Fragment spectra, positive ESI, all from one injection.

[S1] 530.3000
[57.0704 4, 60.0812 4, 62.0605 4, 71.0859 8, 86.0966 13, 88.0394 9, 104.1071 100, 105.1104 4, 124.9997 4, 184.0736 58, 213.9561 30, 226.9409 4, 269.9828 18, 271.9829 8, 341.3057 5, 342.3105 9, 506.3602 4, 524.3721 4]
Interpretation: Fragments with one fitting formula: 104.1071 C5H14NO+, 88.0394 C3H6NO2+, 86.0966 C5H12N+, 71.0859 C5H11+. Possible markers: 104.1071 (choline). It comes off at 413 s.

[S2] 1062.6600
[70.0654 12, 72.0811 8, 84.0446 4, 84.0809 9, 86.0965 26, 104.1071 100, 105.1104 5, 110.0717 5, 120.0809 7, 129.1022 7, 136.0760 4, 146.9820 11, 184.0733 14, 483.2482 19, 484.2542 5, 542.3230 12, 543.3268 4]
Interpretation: Tentative composition C52H100N2NaO14P2+. The selected precursor is its M+1 isotope peak. It comes off at 363 s.

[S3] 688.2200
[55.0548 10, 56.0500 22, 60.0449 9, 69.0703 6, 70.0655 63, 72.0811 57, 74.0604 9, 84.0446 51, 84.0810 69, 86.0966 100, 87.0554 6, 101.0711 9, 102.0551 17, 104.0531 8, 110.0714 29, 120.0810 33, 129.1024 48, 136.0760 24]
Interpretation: Candidate ion formulas, none certain: C28H38N3O17+ 0.15. Fragments with one fitting formula: 136.0760 C8H10NO+, 129.1024 C6H13N2O+, 120.0810 C8H10N+, 110.0714 C5H8N3+, 102.0551 C4H8NO2+, 101.0711 C4H9N2O+, 87.0554 C3H7N2O+, 86.0966 C5H12N+, 84.0810 C5H10N+, 84.0446 C4H6NO+, 74.0604 C3H8NO+, 72.0811 C4H10N+, 70.0655 C4H8N+, 69.0703 C5H9+, 60.0449 C2H6NO+, 56.0500 C3H6N+, 55.0548 C4H7+. Possible markers: 136.0760 (tyrosine immonium), 120.0810 (phenylalanine immonium), 110.0714 (histidine immonium). It comes off at 271 s.

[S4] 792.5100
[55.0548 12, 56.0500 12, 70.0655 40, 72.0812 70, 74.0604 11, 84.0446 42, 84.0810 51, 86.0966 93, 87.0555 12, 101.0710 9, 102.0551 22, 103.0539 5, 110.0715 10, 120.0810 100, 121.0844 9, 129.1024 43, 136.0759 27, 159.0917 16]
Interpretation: Fragments with one fitting formula: 159.0917 C10H11N2+, 136.0759 C8H10NO+, 129.1024 C6H13N2O+, 120.0810 C8H10N+, 110.0715 C5H8N3+, 103.0539 C8H7+, 102.0551 C4H8NO2+, 101.0710 C4H9N2O+, 87.0555 C3H7N2O+, 86.0966 C5H12N+, 84.0810 C5H10N+, 84.0446 C4H6NO+, 74.0604 C3H8NO+, 72.0812 C4H10N+, 70.0655 C4H8N+, 56.0500 C3H6N+, 55.0548 C4H7+. Possible markers: 159.0917 (tryptophan immonium), 136.0759 (tyrosine immonium), 120.0810 (phenylalanine immonium). It comes off at 251 s.

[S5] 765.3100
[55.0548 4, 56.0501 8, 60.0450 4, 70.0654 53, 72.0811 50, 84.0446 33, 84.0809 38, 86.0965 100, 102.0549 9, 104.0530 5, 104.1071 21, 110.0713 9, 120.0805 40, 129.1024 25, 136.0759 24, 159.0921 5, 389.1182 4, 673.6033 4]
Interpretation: Fragments with one fitting formula: 136.0759 C8H10NO+, 129.1024 C6H13N2O+, 120.0805 C8H10N+, 110.0713 C5H8N3+, 104.1071 C5H14NO+, 102.0549 C4H8NO2+, 86.0965 C5H12N+, 84.0809 C5H10N+, 84.0446 C4H6NO+, 72.0811 C4H10N+, 70.0654 C4H8N+, 56.0501 C3H6N+. Possible markers: 136.0759 (tyrosine immonium), 120.0805 (phenylalanine immonium), 104.1071 (choline). It comes off at 364 s.

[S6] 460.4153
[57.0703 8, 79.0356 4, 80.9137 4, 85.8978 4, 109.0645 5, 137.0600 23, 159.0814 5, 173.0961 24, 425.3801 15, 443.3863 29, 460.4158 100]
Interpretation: The ion is C30H54NO2+. It comes off at 497 s.
Annotated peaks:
- 460.4158 = precursor
- 425.3801 = C30H49O+ loss of H2O + NH3
- 173.0961 = C12H13O+
- 159.0814 = C11H11O+
- 137.0600 = C8H9O2+
- 109.0645 = C7H9O+
- 57.0703 = C4H9+

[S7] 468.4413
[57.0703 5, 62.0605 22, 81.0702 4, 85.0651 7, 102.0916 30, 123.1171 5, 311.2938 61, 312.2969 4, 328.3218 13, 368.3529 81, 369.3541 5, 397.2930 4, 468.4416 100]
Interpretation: Likely CCCCCCCCCCCCCCCCCC(=O)OCCN1C(C)(C)CC(O)CC1(C)C or a close isomer (C29H57NO3, [M+H]+). Likely class: Fatty Acyls. It comes off at 454 s.
Annotated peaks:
- 468.4416 = precursor
- 368.3529 = C23H46NO2+ loss of C6H12O
- 328.3218 = C20H42NO2+ loss of C9H16O
- 311.2938 = C20H39O2+ loss of C9H19NO
- 123.1171 = C9H15+
- 102.0916 = C5H12NO+
- 85.0651 = C5H9O+
- 81.0702 = C6H9+
- 62.0605 = C2H8NO+
- 57.0703 = C4H9+
Structure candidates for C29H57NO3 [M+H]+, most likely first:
- 72% CCCCCCCCCCCCCCCCCC(=O)OCCN1C(C)(C)CC(O)CC1(C)C
- 28% not listed

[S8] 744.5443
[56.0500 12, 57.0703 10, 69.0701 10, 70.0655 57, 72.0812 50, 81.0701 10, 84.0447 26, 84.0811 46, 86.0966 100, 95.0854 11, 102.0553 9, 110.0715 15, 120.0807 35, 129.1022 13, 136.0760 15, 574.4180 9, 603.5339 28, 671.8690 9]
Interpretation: Fragments with one fitting formula: 136.0760 C8H10NO+, 129.1022 C6H13N2O+, 120.0807 C8H10N+, 110.0715 C5H8N3+, 102.0553 C4H8NO2+, 95.0854 C7H11+, 86.0966 C5H12N+, 84.0811 C5H10N+, 84.0447 C4H6NO+, 81.0701 C6H9+, 72.0812 C4H10N+, 70.0655 C4H8N+, 69.0701 C5H9+, 57.0703 C4H9+, 56.0500 C3H6N+. Possible markers: 120.0807 (phenylalanine immonium), 86.0966 (leucine or isoleucine immonium), 84.0811 (lysine or pipecolate immonium). It comes off at 402 s.

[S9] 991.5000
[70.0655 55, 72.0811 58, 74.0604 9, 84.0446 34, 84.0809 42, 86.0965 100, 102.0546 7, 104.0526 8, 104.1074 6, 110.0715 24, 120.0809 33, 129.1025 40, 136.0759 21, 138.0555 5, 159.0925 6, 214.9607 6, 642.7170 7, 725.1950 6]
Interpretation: Fragments with one fitting formula: 159.0925 C10H11N2+, 138.0555 C7H8NO2+, 136.0759 C8H10NO+, 129.1025 C6H13N2O+, 120.0809 C8H10N+, 110.0715 C5H8N3+, 104.1074 C5H14NO+, 102.0546 C4H8NO2+, 86.0965 C5H12N+, 84.0809 C5H10N+, 84.0446 C4H6NO+, 74.0604 C3H8NO+, 72.0811 C4H10N+, 70.0655 C4H8N+. Possible markers: 136.0759 (tyrosine immonium), 120.0809 (phenylalanine immonium), 110.0715 (histidine immonium). It comes off at 382 s.

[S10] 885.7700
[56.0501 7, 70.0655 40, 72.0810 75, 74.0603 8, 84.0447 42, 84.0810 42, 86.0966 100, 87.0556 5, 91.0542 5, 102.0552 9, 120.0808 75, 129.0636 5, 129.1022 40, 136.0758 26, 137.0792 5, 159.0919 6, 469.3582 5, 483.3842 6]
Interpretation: Fragments with one fitting formula: 159.0919 C10H11N2+, 136.0758 C8H10NO+, 129.1022 C6H13N2O+, 120.0808 C8H10N+, 102.0552 C4H8NO2+, 91.0542 C7H7+, 86.0966 C5H12N+, 84.0810 C5H10N+, 84.0447 C4H6NO+, 74.0603 C3H8NO+, 72.0810 C4H10N+, 70.0655 C4H8N+, 56.0501 C3H6N+. Possible markers: 136.0758 (tyrosine immonium), 120.0808 (phenylalanine immonium), 86.0966 (leucine or isoleucine immonium). It comes off at 436 s.

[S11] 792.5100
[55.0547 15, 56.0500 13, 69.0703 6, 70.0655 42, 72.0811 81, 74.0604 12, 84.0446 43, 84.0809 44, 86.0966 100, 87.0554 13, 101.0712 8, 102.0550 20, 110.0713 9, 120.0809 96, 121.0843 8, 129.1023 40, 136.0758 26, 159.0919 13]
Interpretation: Fragments with one fitting formula: 159.0919 C10H11N2+, 136.0758 C8H10NO+, 129.1023 C6H13N2O+, 120.0809 C8H10N+, 110.0713 C5H8N3+, 102.0550 C4H8NO2+, 101.0712 C4H9N2O+, 87.0554 C3H7N2O+, 86.0966 C5H12N+, 84.0809 C5H10N+, 84.0446 C4H6NO+, 74.0604 C3H8NO+, 72.0811 C4H10N+, 70.0655 C4H8N+, 69.0703 C5H9+, 56.0500 C3H6N+, 55.0547 C4H7+. Possible markers: 136.0758 (tyrosine immonium), 120.0809 (phenylalanine immonium), 86.0966 (leucine or isoleucine immonium). It comes off at 331 s.

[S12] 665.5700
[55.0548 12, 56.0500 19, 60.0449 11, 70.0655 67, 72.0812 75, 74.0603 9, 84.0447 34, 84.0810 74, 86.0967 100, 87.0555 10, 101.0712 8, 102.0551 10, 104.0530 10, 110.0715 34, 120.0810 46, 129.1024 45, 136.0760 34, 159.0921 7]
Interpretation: Fragments with one fitting formula: 159.0921 C10H11N2+, 136.0760 C8H10NO+, 129.1024 C6H13N2O+, 120.0810 C8H10N+, 110.0715 C5H8N3+, 102.0551 C4H8NO2+, 101.0712 C4H9N2O+, 87.0555 C3H7N2O+, 86.0967 C5H12N+, 84.0810 C5H10N+, 84.0447 C4H6NO+, 74.0603 C3H8NO+, 72.0812 C4H10N+, 70.0655 C4H8N+, 60.0449 C2H6NO+, 56.0500 C3H6N+, 55.0548 C4H7+. Possible markers: 136.0760 (tyrosine immonium), 120.0810 (phenylalanine immonium), 110.0715 (histidine immonium). It comes off at 272 s.

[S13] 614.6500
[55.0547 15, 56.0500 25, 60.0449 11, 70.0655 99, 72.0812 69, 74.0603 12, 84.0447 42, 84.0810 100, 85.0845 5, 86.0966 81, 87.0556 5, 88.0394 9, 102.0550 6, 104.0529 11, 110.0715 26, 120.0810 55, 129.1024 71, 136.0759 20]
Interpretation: Fragments with one fitting formula: 136.0759 C8H10NO+, 129.1024 C6H13N2O+, 120.0810 C8H10N+, 110.0715 C5H8N3+, 102.0550 C4H8NO2+, 88.0394 C3H6NO2+, 86.0966 C5H12N+, 84.0810 C5H10N+, 84.0447 C4H6NO+, 74.0603 C3H8NO+, 72.0812 C4H10N+, 70.0655 C4H8N+, 60.0449 C2H6NO+, 56.0500 C3H6N+, 55.0547 C4H7+. Possible markers: 136.0759 (tyrosine immonium), 120.0810 (phenylalanine immonium), 110.0715 (histidine immonium). It comes off at 251 s.

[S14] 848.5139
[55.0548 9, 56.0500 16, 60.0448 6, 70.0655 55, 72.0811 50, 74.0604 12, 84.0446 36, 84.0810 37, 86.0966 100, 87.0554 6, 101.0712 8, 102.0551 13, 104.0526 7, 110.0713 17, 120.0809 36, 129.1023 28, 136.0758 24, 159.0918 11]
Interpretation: Fragments with one fitting formula: 159.0918 C10H11N2+, 136.0758 C8H10NO+, 129.1023 C6H13N2O+, 120.0809 C8H10N+, 110.0713 C5H8N3+, 102.0551 C4H8NO2+, 101.0712 C4H9N2O+, 87.0554 C3H7N2O+, 86.0966 C5H12N+, 84.0810 C5H10N+, 84.0446 C4H6NO+, 74.0604 C3H8NO+, 72.0811 C4H10N+, 70.0655 C4H8N+, 60.0448 C2H6NO+, 56.0500 C3H6N+, 55.0548 C4H7+. Possible markers: 136.0758 (tyrosine immonium), 120.0809 (phenylalanine immonium), 110.0713 (histidine immonium). It comes off at 320 s.

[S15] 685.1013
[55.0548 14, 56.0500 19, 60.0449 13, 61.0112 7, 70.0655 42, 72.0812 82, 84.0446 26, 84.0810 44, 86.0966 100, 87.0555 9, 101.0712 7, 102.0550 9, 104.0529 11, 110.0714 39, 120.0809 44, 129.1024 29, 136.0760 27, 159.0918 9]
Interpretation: Fragments with one fitting formula: 159.0918 C10H11N2+, 136.0760 C8H10NO+, 129.1024 C6H13N2O+, 120.0809 C8H10N+, 110.0714 C5H8N3+, 102.0550 C4H8NO2+, 101.0712 C4H9N2O+, 87.0555 C3H7N2O+, 86.0966 C5H12N+, 84.0810 C5H10N+, 84.0446 C4H6NO+, 72.0812 C4H10N+, 70.0655 C4H8N+, 60.0449 C2H6NO+, 56.0500 C3H6N+, 55.0548 C4H7+. Possible markers: 136.0760 (tyrosine immonium), 120.0809 (phenylalanine immonium), 110.0714 (histidine immonium). It comes off at 274 s.

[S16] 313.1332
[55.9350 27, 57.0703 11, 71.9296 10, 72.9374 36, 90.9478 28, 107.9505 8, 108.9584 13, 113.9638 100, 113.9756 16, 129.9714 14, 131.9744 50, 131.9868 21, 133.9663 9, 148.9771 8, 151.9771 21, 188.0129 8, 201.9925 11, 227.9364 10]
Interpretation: Probably not a sample metabolite as such: iron adduct ion, FeC14H27NO3+. It comes off at 405 s.

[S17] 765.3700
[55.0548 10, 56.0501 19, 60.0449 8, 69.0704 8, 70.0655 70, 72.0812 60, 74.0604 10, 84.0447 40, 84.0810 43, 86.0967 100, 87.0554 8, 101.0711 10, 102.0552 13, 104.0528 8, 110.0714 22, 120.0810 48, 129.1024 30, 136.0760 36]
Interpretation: Fragments with one fitting formula: 136.0760 C8H10NO+, 129.1024 C6H13N2O+, 120.0810 C8H10N+, 110.0714 C5H8N3+, 102.0552 C4H8NO2+, 101.0711 C4H9N2O+, 87.0554 C3H7N2O+, 86.0967 C5H12N+, 84.0810 C5H10N+, 84.0447 C4H6NO+, 74.0604 C3H8NO+, 72.0812 C4H10N+, 70.0655 C4H8N+, 69.0704 C5H9+, 60.0449 C2H6NO+, 56.0501 C3H6N+, 55.0548 C4H7+. Possible markers: 136.0760 (tyrosine immonium), 120.0810 (phenylalanine immonium), 110.0714 (histidine immonium). It comes off at 298 s.

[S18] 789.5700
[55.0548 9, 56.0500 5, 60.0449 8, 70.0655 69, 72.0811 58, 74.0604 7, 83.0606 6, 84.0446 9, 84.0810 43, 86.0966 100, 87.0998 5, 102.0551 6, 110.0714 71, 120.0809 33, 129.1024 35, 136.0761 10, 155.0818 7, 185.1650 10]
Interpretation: Fragments with one fitting formula: 155.0818 C7H11N2O2+, 136.0761 C8H10NO+, 129.1024 C6H13N2O+, 120.0809 C8H10N+, 110.0714 C5H8N3+, 102.0551 C4H8NO2+, 86.0966 C5H12N+, 84.0810 C5H10N+, 84.0446 C4H6NO+, 83.0606 C4H7N2+, 74.0604 C3H8NO+, 72.0811 C4H10N+, 70.0655 C4H8N+, 60.0449 C2H6NO+, 56.0500 C3H6N+, 55.0548 C4H7+. Possible markers: 120.0809 (phenylalanine immonium), 110.0714 (histidine immonium), 86.0966 (leucine or isoleucine immonium). It comes off at 263 s.

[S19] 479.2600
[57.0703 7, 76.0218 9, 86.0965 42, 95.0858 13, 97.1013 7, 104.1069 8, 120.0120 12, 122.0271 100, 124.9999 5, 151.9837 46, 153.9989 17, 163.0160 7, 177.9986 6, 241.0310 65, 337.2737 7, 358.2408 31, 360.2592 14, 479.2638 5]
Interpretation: Likely CCCCCCCCCCCCCCCC(=O)NC(CSSCC(N)C(=O)O)C(=O)O or a close isomer (C22H42N2O5S2, [M+H]+). Likely class: Carboxylic acids and derivatives. It comes off at 367 s.
Annotated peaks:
- 479.2638 = precursor
- 358.2408 = C19H36NO3S+ loss of C3H7NO2S
- 337.2737 = C21H37O3+ loss of CH6N2O2S2
- 177.9986 = C5H8NO2S2+
- 153.9989 = C3H8NO2S2+
- 151.9837 = C3H6NO2S2+
- 122.0271 = C3H8NO2S+
- 120.0120 = C3H6NO2S+
- 104.1069 = C5H14NO+
- 97.1013 = C7H13+
- 95.0858 = C7H11+
- 86.0965 = C5H12N+
- 76.0218 = C2H6NS+
- 57.0703 = C4H9+
Structure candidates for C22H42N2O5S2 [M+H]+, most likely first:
- 72% CCCCCCCCCCCCCCCC(=O)NC(CSSCC(N)C(=O)O)C(=O)O
- 28% not listed

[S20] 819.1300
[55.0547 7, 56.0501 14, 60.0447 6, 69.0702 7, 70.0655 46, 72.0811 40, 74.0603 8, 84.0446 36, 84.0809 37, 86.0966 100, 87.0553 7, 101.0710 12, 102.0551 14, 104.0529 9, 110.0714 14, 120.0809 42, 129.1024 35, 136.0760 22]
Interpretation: Fragments with one fitting formula: 136.0760 C8H10NO+, 129.1024 C6H13N2O+, 120.0809 C8H10N+, 110.0714 C5H8N3+, 102.0551 C4H8NO2+, 101.0710 C4H9N2O+, 87.0553 C3H7N2O+, 86.0966 C5H12N+, 84.0809 C5H10N+, 84.0446 C4H6NO+, 74.0603 C3H8NO+, 72.0811 C4H10N+, 70.0655 C4H8N+, 69.0702 C5H9+, 60.0447 C2H6NO+, 56.0501 C3H6N+, 55.0547 C4H7+. Possible markers: 136.0760 (tyrosine immonium), 120.0809 (phenylalanine immonium), 86.0966 (leucine or isoleucine immonium). It comes off at 342 s.

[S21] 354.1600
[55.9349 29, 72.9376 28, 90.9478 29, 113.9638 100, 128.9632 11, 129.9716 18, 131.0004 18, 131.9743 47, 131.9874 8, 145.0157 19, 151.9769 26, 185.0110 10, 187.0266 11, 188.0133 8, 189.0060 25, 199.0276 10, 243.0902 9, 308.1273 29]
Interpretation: Probably not a sample metabolite as such: iron adduct ion, FeC16H30N2O3+. It comes off at 405 s.

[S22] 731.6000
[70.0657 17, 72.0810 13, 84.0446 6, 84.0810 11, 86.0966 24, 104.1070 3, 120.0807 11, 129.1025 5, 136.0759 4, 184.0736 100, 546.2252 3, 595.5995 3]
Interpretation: Fragments with one fitting formula: 120.0807 C8H10N+, 86.0966 C5H12N+, 84.0810 C5H10N+, 84.0446 C4H6NO+, 72.0810 C4H10N+, 70.0657 C4H8N+. Possible markers: 70.0657 (proline immonium). It comes off at 398 s.

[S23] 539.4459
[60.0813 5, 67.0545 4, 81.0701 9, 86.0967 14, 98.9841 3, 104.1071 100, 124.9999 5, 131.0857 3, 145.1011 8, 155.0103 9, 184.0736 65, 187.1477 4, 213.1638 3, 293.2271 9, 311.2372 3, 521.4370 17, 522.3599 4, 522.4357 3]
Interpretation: Mass differences fit H2O to 521.4370. Fragments with one fitting formula: 145.1011 C11H13+, 104.1071 C5H14NO+, 86.0967 C5H12N+, 81.0701 C6H9+. Possible markers: 104.1071 (choline). It comes off at 381 s.

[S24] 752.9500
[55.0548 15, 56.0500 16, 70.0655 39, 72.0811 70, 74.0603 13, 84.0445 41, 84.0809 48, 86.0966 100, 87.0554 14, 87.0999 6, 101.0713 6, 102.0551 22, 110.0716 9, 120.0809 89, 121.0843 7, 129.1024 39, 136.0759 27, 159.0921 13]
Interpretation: Fragments with one fitting formula: 159.0921 C10H11N2+, 136.0759 C8H10NO+, 129.1024 C6H13N2O+, 120.0809 C8H10N+, 110.0716 C5H8N3+, 102.0551 C4H8NO2+, 101.0713 C4H9N2O+, 87.0554 C3H7N2O+, 86.0966 C5H12N+, 84.0809 C5H10N+, 84.0445 C4H6NO+, 74.0603 C3H8NO+, 72.0811 C4H10N+, 70.0655 C4H8N+, 56.0500 C3H6N+, 55.0548 C4H7+. Possible markers: 136.0759 (tyrosine immonium), 120.0809 (phenylalanine immonium), 86.0966 (leucine or isoleucine immonium). It comes off at 329 s.

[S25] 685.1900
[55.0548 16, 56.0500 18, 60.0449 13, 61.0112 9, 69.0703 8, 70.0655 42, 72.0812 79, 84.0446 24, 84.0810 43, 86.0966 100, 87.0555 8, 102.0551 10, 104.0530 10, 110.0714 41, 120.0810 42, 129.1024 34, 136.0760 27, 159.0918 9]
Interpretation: Candidate ion formulas, none certain: C20H37N4O22+ 0.47. Fragments with one fitting formula: 159.0918 C10H11N2+, 136.0760 C8H10NO+, 129.1024 C6H13N2O+, 120.0810 C8H10N+, 110.0714 C5H8N3+, 102.0551 C4H8NO2+, 87.0555 C3H7N2O+, 86.0966 C5H12N+, 84.0810 C5H10N+, 84.0446 C4H6NO+, 72.0812 C4H10N+, 70.0655 C4H8N+, 69.0703 C5H9+, 60.0449 C2H6NO+, 56.0500 C3H6N+, 55.0548 C4H7+. Possible markers: 136.0760 (tyrosine immonium), 120.0810 (phenylalanine immonium), 110.0714 (histidine immonium). It comes off at 272 s.

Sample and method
Organism: Mus musculus
Instrument: Q Exactive
Study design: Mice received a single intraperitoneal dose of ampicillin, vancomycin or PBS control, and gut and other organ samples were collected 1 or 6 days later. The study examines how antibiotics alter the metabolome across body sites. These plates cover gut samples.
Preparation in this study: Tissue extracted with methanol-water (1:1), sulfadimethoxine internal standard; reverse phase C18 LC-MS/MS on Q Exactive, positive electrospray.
Extract: methanol-water (1:1)
Material: jejunum
Method: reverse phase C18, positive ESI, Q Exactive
Title: ABX 3D Mouse Plates 1-16
Repository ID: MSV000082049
